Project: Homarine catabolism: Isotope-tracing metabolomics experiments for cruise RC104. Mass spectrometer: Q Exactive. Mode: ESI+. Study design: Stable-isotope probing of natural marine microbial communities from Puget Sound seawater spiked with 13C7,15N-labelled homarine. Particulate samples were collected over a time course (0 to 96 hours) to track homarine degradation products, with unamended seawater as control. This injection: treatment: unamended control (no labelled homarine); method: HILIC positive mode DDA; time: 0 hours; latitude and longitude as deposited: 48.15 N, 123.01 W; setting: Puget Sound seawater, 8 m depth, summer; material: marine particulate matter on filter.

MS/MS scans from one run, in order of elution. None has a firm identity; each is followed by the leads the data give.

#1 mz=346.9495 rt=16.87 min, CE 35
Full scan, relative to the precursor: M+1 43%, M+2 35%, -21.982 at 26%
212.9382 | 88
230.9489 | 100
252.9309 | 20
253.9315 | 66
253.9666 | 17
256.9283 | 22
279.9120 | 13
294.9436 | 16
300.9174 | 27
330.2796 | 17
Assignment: Likely inorganic or metal-containing ion. (p = 0.80)

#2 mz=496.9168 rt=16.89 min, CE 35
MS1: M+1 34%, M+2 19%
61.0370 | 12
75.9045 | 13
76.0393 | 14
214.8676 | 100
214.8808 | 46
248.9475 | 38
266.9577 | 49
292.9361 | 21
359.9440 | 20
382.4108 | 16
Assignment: Likely inorganic or metal-containing ion. (p = 0.80)

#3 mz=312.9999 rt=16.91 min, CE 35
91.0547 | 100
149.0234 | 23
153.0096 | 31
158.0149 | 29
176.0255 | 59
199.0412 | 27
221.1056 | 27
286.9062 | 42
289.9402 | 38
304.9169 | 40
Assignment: Small ions: 149.0234 C8H5O3+, 91.0547 C7H7+. Commonly read as 149.0234 (phthalate), 91.0547 (benzyl or tropylium), though other structures fit.

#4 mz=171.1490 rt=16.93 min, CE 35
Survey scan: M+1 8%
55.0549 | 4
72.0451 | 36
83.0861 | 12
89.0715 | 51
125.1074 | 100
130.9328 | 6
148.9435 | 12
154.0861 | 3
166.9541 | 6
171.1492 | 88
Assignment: Tentatively Nepsilon,nepsilon,nepsilon-trimethyllysine, C[N+](C)(C)CCCCC(N)C(=O)[O-] (C9H20N2O2, [M+H-H2O]+). Another ion of the same compound would help confirm this. (p = 0.57).
Peak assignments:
  171.1492: C9H19N2O+ (precursor)
  125.1074: C7H13N2+
  89.0715: C3H9N2O+
  83.0861: C6H11+
  72.0451: C3H6NO+
  55.0549: C4H7+

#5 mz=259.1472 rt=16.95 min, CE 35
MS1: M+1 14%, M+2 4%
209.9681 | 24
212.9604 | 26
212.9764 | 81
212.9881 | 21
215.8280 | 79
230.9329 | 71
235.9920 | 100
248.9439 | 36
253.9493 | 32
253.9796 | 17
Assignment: Likely inorganic or metal-containing ion. A better scan would help confirm this. (p = 0.78)

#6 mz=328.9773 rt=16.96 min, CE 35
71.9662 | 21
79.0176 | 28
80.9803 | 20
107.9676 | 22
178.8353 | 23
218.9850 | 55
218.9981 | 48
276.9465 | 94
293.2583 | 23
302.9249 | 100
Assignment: Likely inorganic or metal-containing ion. (p = 0.65)

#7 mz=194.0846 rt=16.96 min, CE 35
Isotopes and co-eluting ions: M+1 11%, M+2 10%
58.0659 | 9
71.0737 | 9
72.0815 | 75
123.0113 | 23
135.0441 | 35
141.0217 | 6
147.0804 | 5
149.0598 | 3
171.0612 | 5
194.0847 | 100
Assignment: Tentative composition C7H16NO3S+. (p = 0.77).
Peak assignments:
  194.0847: C7H16NO3S+ (precursor)
  123.0113: C3H7O3S+
  72.0815: C4H10N+
  58.0659: C3H8N+

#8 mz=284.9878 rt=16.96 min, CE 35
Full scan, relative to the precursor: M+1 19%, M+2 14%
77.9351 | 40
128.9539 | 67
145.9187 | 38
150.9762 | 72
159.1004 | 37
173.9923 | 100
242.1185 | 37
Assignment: Likely inorganic or metal-containing ion. A better scan would help confirm this. (p = 0.78)
